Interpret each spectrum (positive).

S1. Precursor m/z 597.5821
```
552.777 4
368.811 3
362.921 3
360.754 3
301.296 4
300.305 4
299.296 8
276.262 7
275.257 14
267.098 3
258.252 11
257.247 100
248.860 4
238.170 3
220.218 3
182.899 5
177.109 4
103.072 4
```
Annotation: Ion formula probably C38H77O4+. It comes off at 9.4 min.
Annotated peaks: m/z 257.247 C16H33O2+; m/z 275.257 C16H35O3+; m/z 299.296 C19H39O2+

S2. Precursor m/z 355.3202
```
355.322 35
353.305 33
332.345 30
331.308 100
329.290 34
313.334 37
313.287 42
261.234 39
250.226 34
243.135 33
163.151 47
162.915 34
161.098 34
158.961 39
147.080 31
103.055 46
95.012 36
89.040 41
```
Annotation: Ion formula probably C22H43O3+. Another ion of the same compound would help confirm this. Much of the strong signal is not assigned to this ion. It comes off at 8.5 min.

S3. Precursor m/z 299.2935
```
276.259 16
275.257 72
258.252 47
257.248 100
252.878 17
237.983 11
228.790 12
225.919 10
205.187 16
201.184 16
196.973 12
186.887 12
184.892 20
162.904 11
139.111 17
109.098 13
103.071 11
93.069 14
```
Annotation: [M+H]+ of C19H38O2; a weak lead is Isopropyl palmitate, CCCCCCCCCCCCCCCC(=O)OC(C)C or something close to it. Much of the strong signal is not assigned to this ion. It comes off at 9.4 min.

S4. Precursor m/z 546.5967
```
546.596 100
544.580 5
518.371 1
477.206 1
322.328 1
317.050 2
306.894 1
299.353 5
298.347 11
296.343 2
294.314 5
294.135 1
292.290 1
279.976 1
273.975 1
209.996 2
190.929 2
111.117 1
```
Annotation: Ion formula probably C38H76N+. It comes off at 9.6 min.

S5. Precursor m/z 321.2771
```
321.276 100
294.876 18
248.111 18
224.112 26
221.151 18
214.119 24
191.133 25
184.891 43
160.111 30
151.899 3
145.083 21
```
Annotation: Ion formula probably C19H38NaO2+. Another ion of the same compound would help confirm this. Much of the strong signal is not assigned to this ion. It comes off at 9.4 min.

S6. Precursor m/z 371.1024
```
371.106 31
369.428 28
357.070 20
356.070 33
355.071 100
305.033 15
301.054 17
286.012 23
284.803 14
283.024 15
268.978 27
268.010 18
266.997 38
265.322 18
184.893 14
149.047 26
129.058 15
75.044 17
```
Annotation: Likely siloxane background ion. This scan alone may not settle the call. It comes off at 8.7 min.

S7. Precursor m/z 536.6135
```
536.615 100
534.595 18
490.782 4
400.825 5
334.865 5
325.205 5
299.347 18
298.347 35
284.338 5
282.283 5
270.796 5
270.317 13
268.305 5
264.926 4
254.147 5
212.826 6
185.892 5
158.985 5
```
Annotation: Ion formula probably C37H78N+. It comes off at 9.9 min.

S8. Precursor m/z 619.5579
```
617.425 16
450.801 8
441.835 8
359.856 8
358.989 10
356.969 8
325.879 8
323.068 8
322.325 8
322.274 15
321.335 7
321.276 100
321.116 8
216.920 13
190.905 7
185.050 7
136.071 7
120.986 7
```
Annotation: Ion formula probably C38H76NaO4+. Another ion of the same compound would help confirm this. It comes off at 9.4 min.

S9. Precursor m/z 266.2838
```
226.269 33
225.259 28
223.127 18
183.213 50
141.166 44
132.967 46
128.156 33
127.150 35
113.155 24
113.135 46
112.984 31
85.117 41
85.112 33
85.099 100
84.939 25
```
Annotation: Ion formula probably C18H36N+. This scan alone may not settle the call. Much of the strong signal is not assigned to this ion. It comes off at 8.3 min.

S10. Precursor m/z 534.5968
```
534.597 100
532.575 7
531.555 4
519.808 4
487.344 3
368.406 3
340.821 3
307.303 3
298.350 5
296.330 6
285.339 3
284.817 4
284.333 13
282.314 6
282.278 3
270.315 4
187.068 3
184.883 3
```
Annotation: Ion formula probably C37H76N+. It comes off at 9.6 min.

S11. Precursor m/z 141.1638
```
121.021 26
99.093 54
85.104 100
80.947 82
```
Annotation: Ion formula probably C10H21+. It comes off at 8.3 min.

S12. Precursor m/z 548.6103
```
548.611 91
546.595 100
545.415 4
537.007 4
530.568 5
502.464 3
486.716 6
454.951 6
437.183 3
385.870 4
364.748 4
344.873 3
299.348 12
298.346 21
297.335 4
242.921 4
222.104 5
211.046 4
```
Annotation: Tentative formulas, best first: C38H78N+ (32% of fragment height). It comes off at 9.8 min.

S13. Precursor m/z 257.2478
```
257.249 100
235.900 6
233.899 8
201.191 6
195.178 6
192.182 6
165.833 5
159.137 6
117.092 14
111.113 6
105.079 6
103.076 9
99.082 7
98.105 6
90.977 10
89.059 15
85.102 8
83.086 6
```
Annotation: The ion is C16H33O2+. It comes off at 9.4 min.

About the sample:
Source given for the study: Homo sapiens
Mass spectrometer: maXis
Sample: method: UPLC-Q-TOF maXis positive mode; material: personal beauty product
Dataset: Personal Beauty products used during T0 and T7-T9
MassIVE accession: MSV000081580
